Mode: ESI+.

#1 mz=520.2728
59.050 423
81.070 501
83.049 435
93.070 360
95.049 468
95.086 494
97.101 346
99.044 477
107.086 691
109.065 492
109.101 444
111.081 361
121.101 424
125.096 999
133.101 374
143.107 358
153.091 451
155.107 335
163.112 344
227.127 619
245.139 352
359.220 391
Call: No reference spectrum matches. Tentative formulas, best first: C28H42NO6S+ 0.43; C24H42NO11+ 0.19. Fragments with one fitting formula: 163.112 C11H15O+, 155.107 C9H15O2+, 143.107 C8H15O2+, 133.101 C10H13+, 125.096 C8H13O+, 121.101 C9H13+, 111.081 C7H11O+, 109.101 C8H13+, 109.065 C7H9O+, 107.086 C8H11+, 99.044 C5H7O2+, 97.101 C7H13+, 95.086 C7H11+, 95.049 C6H7O+, 93.070 C7H9+, 83.049 C5H7O+, 81.070 C6H9+, 59.050 C3H7O+. Elutes at 3.1 min.

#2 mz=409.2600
71.050 72 C4H7O+
81.070 84 C6H9+
85.065 115 C5H9O+
93.070 107 C7H9+
95.086 126 C7H11+
97.065 71 C6H9O+
99.044 172 C5H7O2+
107.086 103 C8H11+
109.065 103 C7H9O+
109.101 78 C8H13+
123.080 74 C8H11O+
125.096 123 C8H13O+
127.112 71 C8H15O+
155.107 70 C9H15O2+
163.112 71 C11H15O+
205.122 81 C13H17O2+
229.075 210
247.085 79
257.044 79
267.090 123
285.101 139
409.257 999 C23H37O6+ (precursor)
Call: Ion formula probably C23H37O6+. This spectrum alone may not be enough to confirm it. Confidence 0.65. Elutes at 3.1 min.

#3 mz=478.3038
55.055 100 C4H7+
59.050 999 C3H7O+
71.049 116 C4H7O+
81.070 123 C6H9+
83.049 191 C5H7O+
85.065 82 C5H9O+
93.070 120 C7H9+
95.086 140 C7H11+
99.044 125 C5H7O2+
107.086 150 C8H11+
109.065 97 C7H9O+
109.101 100 C8H13+
119.086 85 C9H11+
121.101 109 C9H13+
123.081 111 C8H11O+
125.096 188 C8H13O+
133.101 99 C10H13+
135.081 97 C9H11O+
149.097 85 C10H13O+
153.091 86 C9H13O2+
443.264 86 C23H39O8+ loss of H2O + NH3
447.348 86
Call: Ion C23H44NO9+, likely [M+NH4]+ of C23H40O9; structure open. Confidence 0.85. Elutes at 3.1 min.

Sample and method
Organism or sample type: Homo sapiens
Mass spectrometer: Q Exactive
This injection: time: day 3; method: C18 reverse phase, positive ESI, Q Exactive; extract: ethanol-water (9:1); material: oral cavity swab
